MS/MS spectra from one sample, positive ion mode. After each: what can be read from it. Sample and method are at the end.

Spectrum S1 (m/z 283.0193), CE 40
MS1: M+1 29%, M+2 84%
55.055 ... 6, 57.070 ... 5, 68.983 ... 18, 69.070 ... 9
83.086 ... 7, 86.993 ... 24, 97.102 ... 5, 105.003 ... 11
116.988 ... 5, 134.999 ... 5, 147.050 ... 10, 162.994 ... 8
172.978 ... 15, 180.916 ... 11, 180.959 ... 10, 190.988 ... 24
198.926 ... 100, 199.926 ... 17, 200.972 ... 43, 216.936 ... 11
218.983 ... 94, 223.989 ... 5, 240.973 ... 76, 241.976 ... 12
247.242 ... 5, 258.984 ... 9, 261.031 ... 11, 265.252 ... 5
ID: Losses from the precursor: C3H6 to 240.973. Small ions: 69.070 C5H9+, 57.070 C4H9+, 55.055 C4H7+. Observed at 455 s.

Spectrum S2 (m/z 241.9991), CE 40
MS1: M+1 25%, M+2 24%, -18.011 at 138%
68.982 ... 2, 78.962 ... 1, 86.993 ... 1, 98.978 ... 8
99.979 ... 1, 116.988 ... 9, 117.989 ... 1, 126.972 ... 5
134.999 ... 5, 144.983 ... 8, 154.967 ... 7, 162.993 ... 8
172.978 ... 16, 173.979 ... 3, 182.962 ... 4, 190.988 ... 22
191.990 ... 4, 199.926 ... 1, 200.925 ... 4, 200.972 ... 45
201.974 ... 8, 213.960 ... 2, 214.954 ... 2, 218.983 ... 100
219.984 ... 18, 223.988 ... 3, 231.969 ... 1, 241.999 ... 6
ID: Reads as inorganic or metal-containing ion. Confidence 0.80. Observed at 456 s.

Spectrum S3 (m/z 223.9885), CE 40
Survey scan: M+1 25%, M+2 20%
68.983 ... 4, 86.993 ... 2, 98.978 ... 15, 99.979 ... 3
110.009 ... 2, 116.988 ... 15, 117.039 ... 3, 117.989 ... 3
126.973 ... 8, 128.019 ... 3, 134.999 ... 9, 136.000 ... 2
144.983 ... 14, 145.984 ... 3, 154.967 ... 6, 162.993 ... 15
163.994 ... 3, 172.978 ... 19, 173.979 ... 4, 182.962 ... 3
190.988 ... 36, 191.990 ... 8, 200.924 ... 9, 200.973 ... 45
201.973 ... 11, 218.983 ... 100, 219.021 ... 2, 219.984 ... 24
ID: Reads as metal adduct ion. Confidence 0.58. Observed at 456 s.

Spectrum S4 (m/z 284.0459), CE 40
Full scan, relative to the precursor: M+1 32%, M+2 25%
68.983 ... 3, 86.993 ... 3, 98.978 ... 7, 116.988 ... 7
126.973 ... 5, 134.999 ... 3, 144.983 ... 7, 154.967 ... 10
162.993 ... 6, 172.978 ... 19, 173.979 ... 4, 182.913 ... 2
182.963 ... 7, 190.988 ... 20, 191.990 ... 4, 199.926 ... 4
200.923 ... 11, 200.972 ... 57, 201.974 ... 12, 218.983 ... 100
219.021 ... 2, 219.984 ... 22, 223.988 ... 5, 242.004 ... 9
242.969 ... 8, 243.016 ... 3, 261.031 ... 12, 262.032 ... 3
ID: Reads as inorganic or metal-containing ion. Confidence 0.80. Observed at 456 s.

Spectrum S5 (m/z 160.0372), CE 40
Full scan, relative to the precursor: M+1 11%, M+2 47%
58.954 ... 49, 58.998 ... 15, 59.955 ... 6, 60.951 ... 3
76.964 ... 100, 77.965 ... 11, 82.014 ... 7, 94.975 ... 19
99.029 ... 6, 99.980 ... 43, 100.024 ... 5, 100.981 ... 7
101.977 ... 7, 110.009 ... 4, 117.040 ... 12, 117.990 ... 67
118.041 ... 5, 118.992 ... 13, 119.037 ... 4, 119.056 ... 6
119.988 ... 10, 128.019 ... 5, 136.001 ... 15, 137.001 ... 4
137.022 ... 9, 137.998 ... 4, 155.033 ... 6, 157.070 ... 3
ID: Reads as magnesium adduct ion (MgC5H11NOCl+). Confidence 0.57. Observed at 456 s.

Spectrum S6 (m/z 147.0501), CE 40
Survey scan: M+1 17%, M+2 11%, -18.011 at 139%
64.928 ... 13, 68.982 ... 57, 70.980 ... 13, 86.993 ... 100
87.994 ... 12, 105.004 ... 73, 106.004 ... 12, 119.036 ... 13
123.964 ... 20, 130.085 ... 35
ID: Reads as magnesium adduct ion (MgC4H11O4+). Confidence 0.54. Observed at 455 s.

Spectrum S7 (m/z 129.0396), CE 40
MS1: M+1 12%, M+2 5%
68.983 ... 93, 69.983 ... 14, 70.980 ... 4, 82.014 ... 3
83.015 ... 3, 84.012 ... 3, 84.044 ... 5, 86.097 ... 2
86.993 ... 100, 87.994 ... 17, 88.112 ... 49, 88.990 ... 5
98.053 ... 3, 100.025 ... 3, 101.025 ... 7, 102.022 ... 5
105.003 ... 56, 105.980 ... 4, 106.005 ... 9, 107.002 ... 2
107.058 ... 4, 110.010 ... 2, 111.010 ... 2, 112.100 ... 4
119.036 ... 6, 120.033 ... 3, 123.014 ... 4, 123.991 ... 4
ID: Reads as magnesium adduct ion (MgC4H9O3+). Confidence 0.91. Observed at 455 s.

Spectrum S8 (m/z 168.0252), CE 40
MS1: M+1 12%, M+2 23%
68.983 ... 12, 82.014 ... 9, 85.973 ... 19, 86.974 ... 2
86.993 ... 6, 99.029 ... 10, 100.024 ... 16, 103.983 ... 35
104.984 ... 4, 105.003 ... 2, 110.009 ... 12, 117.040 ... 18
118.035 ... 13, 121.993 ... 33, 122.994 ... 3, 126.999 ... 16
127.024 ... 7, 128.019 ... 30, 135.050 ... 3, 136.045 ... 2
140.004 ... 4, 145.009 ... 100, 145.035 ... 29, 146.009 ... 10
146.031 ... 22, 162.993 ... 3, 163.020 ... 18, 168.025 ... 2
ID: Reads as magnesium adduct ion (MgC4H6N3O3+). Confidence 0.53. Observed at 456 s.

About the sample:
Organism or sample type: Homo sapiens
Mass spectrometer: Thermo Q Exactive HF-X Orbitrap
Sample metadata: material: gastric cancer cells; method: positive ion mode; strain: SNU-668 Erastin-resistant; genotype: non-targeting control shRNA; chromatography: Reversed phase; ACQUITY UPLC HSS T3 (100 x 2.1 mm, 1.8 µm); sample source: NC2
Dataset: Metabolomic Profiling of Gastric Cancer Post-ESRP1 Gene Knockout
